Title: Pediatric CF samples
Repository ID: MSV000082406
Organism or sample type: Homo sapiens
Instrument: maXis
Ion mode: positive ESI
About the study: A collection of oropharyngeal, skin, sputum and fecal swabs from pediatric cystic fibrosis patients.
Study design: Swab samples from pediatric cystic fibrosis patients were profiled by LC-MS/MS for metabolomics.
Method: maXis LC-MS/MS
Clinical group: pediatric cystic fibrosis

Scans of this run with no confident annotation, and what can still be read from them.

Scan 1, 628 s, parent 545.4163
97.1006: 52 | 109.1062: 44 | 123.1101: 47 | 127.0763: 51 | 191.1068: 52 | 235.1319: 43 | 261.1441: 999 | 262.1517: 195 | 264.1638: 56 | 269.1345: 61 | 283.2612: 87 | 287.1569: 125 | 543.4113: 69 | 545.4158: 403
Best ion formula, uncertain: C32H58NaO5+. A better scan would help confirm this. (p = 0.78).
Peaks: 283.2612 = C18H35O2+; 269.1345 = C12H22NaO5+; 261.1441 = C14H22NaO3+; 235.1319 = C14H19O3+; 191.1068 = C12H15O2+; 97.1006 = C7H13+

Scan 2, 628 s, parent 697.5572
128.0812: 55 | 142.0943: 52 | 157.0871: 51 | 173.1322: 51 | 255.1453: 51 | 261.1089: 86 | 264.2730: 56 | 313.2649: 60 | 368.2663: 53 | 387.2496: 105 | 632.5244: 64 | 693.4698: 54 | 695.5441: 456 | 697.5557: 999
Fragments with one fitting formula: 173.1322 C13H17+, 128.0812 C5H10N3O+.

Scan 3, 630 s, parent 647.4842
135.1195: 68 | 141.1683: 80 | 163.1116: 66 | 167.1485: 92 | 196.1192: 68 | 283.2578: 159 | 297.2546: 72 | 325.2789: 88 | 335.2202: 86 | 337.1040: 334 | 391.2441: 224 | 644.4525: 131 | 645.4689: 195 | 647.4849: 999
Best ion formula, uncertain: C37H68NaO7+.
